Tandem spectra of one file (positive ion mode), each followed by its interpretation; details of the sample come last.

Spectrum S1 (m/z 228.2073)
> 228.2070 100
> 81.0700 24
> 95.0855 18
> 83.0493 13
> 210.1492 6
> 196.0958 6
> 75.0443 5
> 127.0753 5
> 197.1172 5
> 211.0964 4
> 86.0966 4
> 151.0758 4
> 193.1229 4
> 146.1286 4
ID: By mass alone: 146.1286 C6H16N3O+, 95.0855 C7H11+, 86.0966 C5H12N+, 83.0493 C5H7O+, 81.0700 C6H9+. Often a marker: 86.0966 (leucine or isoleucine immonium); isomers are possible. Formula candidates: C12H26N3O+ (score 0.17, explains 51%). Retention 5.4 min.

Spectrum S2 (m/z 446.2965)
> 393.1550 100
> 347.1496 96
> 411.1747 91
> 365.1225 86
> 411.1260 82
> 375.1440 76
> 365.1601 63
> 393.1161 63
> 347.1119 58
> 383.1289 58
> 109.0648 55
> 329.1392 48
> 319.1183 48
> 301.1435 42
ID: Ion C19H44NO10+, likely [M+NH4]+ of C19H40O10; structure open. Much of the strong signal is not assigned to this ion. Retention 4.5 min.

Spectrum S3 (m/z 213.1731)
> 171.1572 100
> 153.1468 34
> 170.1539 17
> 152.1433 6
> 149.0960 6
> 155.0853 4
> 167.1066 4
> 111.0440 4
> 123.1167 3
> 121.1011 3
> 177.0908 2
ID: By mass alone: 170.1539 C10H20NO+, 152.1433 C10H18N+. Retention 5.3 min.

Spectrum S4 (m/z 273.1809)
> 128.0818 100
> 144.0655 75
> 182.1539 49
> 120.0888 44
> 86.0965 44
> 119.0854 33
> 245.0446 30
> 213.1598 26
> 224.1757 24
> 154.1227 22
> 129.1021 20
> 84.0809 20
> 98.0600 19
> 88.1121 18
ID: Ion C13H25N2O4+, likely [M+H]+ of C13H24N2O4; structure open. Class: Carboxylic acids and derivatives. This scan alone may not settle the call. Retention 5.3 min.
Annotated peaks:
  m/z 213.1598 C11H21N2O2+ (loss of C2H4O2)
  m/z 182.1539 C11H20NO+ (loss of C2H5NO3)
  m/z 154.1227 C9H16NO+
  m/z 144.0655 C6H10NO3+
  m/z 129.1021 C6H13N2O+
  m/z 119.0854 C9H11+
  m/z 98.0600 C5H8NO+
  m/z 88.1121 C5H14N+
  m/z 86.0965 C5H12N+
  m/z 84.0809 C5H10N+

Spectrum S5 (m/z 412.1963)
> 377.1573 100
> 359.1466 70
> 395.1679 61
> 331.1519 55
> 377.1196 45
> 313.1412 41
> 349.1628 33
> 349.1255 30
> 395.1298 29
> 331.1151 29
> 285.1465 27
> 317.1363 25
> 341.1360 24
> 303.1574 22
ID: Composition C20H30NO8+; not identified further. This scan alone may not settle the call. Retention 5.1 min.

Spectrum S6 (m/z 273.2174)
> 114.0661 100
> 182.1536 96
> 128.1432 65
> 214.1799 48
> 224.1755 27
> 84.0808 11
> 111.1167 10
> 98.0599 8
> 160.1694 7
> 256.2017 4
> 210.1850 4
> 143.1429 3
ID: Mass differences fit C3H9NO2 to 182.1536. By mass alone: 160.1694 C9H22NO+, 128.1432 C8H18N+, 111.1167 C8H15+, 98.0599 C5H8NO+, 84.0808 C5H10N+. Retention 5.6 min.

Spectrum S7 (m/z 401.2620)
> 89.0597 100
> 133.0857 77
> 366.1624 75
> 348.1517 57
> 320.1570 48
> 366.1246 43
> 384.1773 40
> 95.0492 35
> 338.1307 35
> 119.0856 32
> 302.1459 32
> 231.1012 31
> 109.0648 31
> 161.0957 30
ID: By mass alone: 133.0857 C6H13O3+, 119.0856 C9H11+, 109.0648 C7H9O+, 95.0492 C6H7O+, 89.0597 C4H9O2+. Often a marker: 133.0857 (polyethylene glycol unit), 89.0597 (polyethylene glycol unit); isomers are possible. Retention 5.1 min.

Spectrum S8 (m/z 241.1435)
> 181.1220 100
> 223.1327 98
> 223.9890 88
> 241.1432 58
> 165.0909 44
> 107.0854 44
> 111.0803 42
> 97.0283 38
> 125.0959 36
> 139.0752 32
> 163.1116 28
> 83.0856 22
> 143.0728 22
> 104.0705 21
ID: Ion C13H21O4+, likely [M+H]+ of C13H20O4; structure open. Retention 5.0 min.
Annotated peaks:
  m/z 241.1432 precursor
  m/z 223.1327 C13H19O3+ (loss of H2O)
  m/z 181.1220 C11H17O2+ (loss of C2H4O2)
  m/z 165.0909 C10H13O2+ (loss of C3H8O2)
  m/z 163.1116 C11H15O+ (loss of C2H6O3)
  m/z 139.0752 C8H11O2+
  m/z 125.0959 C8H13O+
  m/z 111.0803 C7H11O+
  m/z 107.0854 C8H11+
  m/z 97.0283 C5H5O2+
  m/z 83.0856 C6H11+

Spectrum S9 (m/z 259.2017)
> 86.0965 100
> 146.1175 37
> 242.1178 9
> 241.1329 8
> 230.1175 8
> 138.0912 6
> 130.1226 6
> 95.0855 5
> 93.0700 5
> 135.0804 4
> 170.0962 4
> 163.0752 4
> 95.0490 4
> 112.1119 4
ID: Ion C13H27N2O3+, likely [M+H]+ of C13H26N2O3; structure open. Class: Carboxylic acids and derivatives. This scan alone may not settle the call. Retention 5.0 min.
Ranked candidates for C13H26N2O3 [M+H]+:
  Leu-leu-ome, COC(=O)C(CC(C)C)NC(=O)C(N)CC(C)C 0.20
  not listed 0.80
Annotated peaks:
  m/z 146.1175 C7H16NO2+
  m/z 138.0912 C8H12NO+
  m/z 135.0804 C9H11O+
  m/z 130.1226 C7H16NO+
  m/z 95.0855 C7H11+
  m/z 93.0700 C7H9+
  m/z 86.0965 C5H12N+

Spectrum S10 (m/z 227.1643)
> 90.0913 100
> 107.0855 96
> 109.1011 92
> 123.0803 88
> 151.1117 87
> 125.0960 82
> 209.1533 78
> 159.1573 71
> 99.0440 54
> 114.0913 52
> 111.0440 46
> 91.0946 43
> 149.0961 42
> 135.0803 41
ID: Ion C13H23O3+, likely [M+H]+ of C13H22O3; structure open. Retention 4.9 min.
Ranked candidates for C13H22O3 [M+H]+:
  9-Epiblumenol B, CC1=CC(=O)CC(C)(C)C1(O)CCC(C)O 0.17
  not listed 0.83
Annotated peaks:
  m/z 209.1533 C13H21O2+ (loss of H2O)
  m/z 151.1117 C10H15O+ (loss of C3H8O2)
  m/z 149.0961 C10H13O+ (loss of C3H10O2)
  m/z 125.0960 C8H13O+
  m/z 123.0803 C8H11O+
  m/z 111.0440 C6H7O2+
  m/z 109.1011 C8H13+
  m/z 107.0855 C8H11+
  m/z 99.0440 C5H7O2+

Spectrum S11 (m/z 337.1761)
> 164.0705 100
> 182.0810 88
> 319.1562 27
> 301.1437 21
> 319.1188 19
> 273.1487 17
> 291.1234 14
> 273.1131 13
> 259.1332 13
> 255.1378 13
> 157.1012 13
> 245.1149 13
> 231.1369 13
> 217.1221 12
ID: Likely calcium adduct ion: CaC11H29N4O5+. Retention 5.1 min.

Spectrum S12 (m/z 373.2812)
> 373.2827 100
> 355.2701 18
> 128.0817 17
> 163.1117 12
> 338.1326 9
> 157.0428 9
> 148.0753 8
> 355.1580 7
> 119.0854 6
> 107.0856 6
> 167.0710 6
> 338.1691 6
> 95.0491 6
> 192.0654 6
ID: Mass differences fit H2O to 355.2701. Formula candidates: C18H37N4O4+ (score 0.79, explains 62%). Top candidate: [M+H]+ of C18H36N4O4. Under C18H37N4O4+: peaks explained: 355.2701 C18H35N4O3+, 192.0654 C10H10NO3+, 167.0710 C9H11O3+, 163.1117 C11H15O+, 148.0753 C9H10NO+, 128.0817 C5H10N3O+, 119.0854 C9H11+, 107.0856 C8H11+, 95.0491 C6H7O+. Retention 5.4 min.

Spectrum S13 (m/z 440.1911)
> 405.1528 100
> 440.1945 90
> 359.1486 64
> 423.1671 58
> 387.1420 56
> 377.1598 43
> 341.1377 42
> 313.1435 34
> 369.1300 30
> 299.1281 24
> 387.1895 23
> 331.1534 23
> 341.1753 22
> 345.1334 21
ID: Mass differences fit H2O + NH3 to 405.1528. Retention 5.1 min.

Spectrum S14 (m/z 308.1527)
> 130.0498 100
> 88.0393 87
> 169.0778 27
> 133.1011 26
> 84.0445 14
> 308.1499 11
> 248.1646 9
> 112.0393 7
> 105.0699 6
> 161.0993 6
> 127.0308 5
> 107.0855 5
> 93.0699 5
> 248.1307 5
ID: Formula candidates: C13H26NO5S+ (score 0.69, explains 70%). Top candidate: [M+H]+ of C13H25NO5S. Under C13H26NO5S+: fragments: 248.1307 C11H22NO3S+, 161.0993 C8H17OS+, 133.1011 C10H13+, 130.0498 C5H8NO3+, 112.0393 C5H6NO2+, 107.0855 C8H11+, 105.0699 C8H9+, 93.0699 C7H9+, 88.0393 C3H6NO2+, 84.0445 C4H6NO+. Retention 4.9 min.

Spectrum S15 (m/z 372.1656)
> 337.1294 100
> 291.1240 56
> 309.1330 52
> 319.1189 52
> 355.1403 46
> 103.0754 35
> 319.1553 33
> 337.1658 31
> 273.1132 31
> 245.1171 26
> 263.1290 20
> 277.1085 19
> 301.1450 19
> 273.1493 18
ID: Ion C17H26NO8+, likely [M+NH4]+ of C17H22O8; structure open. Retention 4.7 min.

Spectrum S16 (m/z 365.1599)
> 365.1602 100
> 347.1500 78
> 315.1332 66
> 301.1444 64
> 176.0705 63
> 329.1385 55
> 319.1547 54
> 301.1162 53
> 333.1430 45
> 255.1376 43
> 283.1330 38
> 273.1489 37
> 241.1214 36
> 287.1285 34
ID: Ion C19H25O7+, likely [M+H]+ of C19H24O7; structure open. Retention 5.6 min.
Annotated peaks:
  m/z 365.1602 precursor
  m/z 329.1385 C19H21O5+ (loss of 2 H2O)
  m/z 319.1547 C18H23O5+ (loss of CH2O2)
  m/z 287.1285 C17H19O4+ (loss of C2H6O3)
  m/z 283.1330 C18H19O3+ (loss of CH6O4)
  m/z 273.1489 C17H21O3+ (loss of C2H4O4)
  m/z 255.1376 C17H19O2+
  m/z 241.1214 C16H17O2+

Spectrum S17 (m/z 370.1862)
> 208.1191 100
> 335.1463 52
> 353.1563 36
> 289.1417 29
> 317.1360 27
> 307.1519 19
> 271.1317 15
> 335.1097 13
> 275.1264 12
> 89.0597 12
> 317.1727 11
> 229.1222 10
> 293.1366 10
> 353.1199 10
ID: Tentative composition C18H28NO7+. This ion alone may not settle the call. Retention 5.5 min.

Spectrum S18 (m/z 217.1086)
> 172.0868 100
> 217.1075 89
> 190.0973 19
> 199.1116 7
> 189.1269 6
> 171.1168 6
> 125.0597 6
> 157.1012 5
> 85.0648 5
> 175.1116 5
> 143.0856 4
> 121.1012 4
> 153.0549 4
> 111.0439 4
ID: Ion C11H13N4O+, likely [M+H]+ of C11H12N4O; structure open. Retention 5.7 min.
Annotated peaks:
  m/z 217.1075 precursor
  m/z 190.0973 C10H12N3O+ (loss of HCN)
  m/z 172.0868 C10H10N3+ (loss of CH3NO)
  m/z 121.1012 C9H13+ (loss of C2N4O)
  m/z 85.0648 C5H9O+

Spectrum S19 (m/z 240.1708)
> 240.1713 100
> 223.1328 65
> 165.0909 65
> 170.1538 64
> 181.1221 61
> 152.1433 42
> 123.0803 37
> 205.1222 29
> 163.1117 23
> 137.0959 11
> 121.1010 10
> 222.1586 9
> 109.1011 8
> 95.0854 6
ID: Ion C12H22N3O2+, likely [M+H]+ of C12H21N3O2; structure open. Retention 5.4 min.
Annotated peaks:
  m/z 240.1713 precursor
  m/z 181.1221 C11H17O2+ (loss of CH5N3)
  m/z 170.1538 C10H20NO+ (loss of C2H2N2O)
  m/z 165.0909 C10H13O2+ (loss of C2H9N3)
  m/z 163.1117 C11H15O+ (loss of CH7N3O)
  m/z 152.1433 C10H18N+ (loss of C2H4N2O2)
  m/z 137.0959 C9H13O+
  m/z 123.0803 C8H11O+
  m/z 121.1010 C9H13+
  m/z 109.1011 C8H13+
  m/z 95.0854 C7H11+

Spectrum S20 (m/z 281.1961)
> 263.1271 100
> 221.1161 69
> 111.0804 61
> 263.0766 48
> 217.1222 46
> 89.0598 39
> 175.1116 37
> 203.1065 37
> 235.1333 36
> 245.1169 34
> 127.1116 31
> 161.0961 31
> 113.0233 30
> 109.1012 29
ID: Composition C13H29O6+; not identified further. This scan alone may not settle the call. Retention 4.9 min.

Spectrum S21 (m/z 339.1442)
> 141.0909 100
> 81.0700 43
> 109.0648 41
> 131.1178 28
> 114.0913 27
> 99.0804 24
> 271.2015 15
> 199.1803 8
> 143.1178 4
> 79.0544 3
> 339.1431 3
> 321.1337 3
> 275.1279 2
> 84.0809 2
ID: Ion C17H23O7+, likely [M+H]+ of C17H22O7; structure open. Retention 5.2 min.
Annotated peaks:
  m/z 339.1431 precursor
  m/z 141.0909 C8H13O2+
  m/z 109.0648 C7H9O+
  m/z 99.0804 C6H11O+
  m/z 81.0700 C6H9+

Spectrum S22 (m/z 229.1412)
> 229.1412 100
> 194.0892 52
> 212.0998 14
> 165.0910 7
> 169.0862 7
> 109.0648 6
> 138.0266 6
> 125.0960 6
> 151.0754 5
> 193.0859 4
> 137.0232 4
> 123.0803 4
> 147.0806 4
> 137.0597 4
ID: Composition C10H22NaO4+; not identified further. This ion alone may not settle the call. Retention 4.6 min.

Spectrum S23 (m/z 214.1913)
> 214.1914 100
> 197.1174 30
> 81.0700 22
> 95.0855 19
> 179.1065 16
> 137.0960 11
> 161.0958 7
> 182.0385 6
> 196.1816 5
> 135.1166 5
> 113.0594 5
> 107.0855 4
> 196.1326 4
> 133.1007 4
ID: Composition C11H24N3O+; not identified further. This scan alone may not settle the call. Retention 5.1 min.

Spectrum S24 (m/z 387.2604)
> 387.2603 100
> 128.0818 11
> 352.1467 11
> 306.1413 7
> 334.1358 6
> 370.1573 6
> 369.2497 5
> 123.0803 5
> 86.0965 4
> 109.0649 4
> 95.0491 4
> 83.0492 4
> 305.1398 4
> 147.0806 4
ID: Mass differences fit H2O to 369.2497. By mass alone: 128.0818 C5H10N3O+, 123.0803 C8H11O+, 109.0649 C7H9O+, 95.0491 C6H7O+, 86.0965 C5H12N+, 83.0492 C5H7O+. Often a marker: 86.0965 (leucine or isoleucine immonium); isomers are possible. Retention 4.6 min.

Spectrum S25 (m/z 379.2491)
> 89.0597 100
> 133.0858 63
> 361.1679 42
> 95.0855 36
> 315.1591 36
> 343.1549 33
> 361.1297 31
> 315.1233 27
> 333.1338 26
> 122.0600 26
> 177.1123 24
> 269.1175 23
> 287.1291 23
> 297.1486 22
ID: Tentative composition C22H35O5+. Retention 5.0 min.

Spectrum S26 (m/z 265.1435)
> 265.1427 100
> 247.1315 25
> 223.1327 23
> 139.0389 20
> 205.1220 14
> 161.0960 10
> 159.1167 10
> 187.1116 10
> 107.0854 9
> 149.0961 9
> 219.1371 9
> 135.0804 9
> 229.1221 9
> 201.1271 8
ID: Composition C15H21O4+; not identified further. Retention 5.0 min.
Annotated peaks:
  m/z 265.1427 precursor
  m/z 229.1221 C15H17O2+ (loss of 2 H2O)
  m/z 223.1327 C13H19O3+ (loss of C2H2O)
  m/z 219.1371 C14H19O2+ (loss of CH2O2)
  m/z 205.1220 C13H17O2+ (loss of C2H4O2)
  m/z 201.1271 C14H17O+ (loss of CH2O2 + H2O)
  m/z 187.1116 C13H15O+ (loss of C2H6O3)
  m/z 161.0960 C11H13O+
  m/z 159.1167 C12H15+
  m/z 149.0961 C10H13O+
  m/z 139.0389 C7H7O3+
  m/z 135.0804 C9H11O+
  m/z 107.0854 C8H11+

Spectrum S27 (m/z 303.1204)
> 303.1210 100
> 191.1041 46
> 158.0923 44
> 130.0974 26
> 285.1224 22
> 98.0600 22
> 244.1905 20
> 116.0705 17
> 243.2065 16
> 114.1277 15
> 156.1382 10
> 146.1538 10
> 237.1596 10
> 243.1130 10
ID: Composition C15H20NaO5+; not identified further. This ion alone may not settle the call. Retention 5.2 min.

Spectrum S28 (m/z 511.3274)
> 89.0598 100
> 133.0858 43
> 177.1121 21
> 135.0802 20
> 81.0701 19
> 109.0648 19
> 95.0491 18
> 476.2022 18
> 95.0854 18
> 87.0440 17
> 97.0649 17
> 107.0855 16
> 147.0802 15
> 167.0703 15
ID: By mass alone: 167.0703 C9H11O3+, 135.0802 C9H11O+, 133.0858 C6H13O3+, 109.0648 C7H9O+, 107.0855 C8H11+, 97.0649 C6H9O+, 95.0854 C7H11+, 95.0491 C6H7O+, 89.0598 C4H9O2+, 87.0440 C4H7O2+, 81.0701 C6H9+. Often a marker: 133.0858 (polyethylene glycol unit), 89.0598 (polyethylene glycol unit); isomers are possible. Retention 5.6 min.

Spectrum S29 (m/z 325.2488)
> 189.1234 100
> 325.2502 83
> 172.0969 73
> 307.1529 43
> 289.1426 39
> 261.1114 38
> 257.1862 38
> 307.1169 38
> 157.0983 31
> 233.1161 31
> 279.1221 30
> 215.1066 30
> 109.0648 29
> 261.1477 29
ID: Ion C18H33N2O3+, likely [M+H]+ of C18H32N2O3; structure open. This scan alone may not settle the call. Retention 5.4 min.
Annotated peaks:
  m/z 325.2502 precursor
  m/z 257.1862 C13H25N2O3+ (loss of C5H8)
  m/z 189.1234 C8H17N2O3+
  m/z 172.0969 C8H14NO3+
  m/z 109.0648 C7H9O+

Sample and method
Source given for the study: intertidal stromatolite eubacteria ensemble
MS platform: Q Exactive
Study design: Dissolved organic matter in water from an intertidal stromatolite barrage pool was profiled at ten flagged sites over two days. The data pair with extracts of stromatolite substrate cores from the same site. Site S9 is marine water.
Setting: marine water
Material: pool water (dissolved organic matter)
Method: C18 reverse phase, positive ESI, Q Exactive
Site: S9
Data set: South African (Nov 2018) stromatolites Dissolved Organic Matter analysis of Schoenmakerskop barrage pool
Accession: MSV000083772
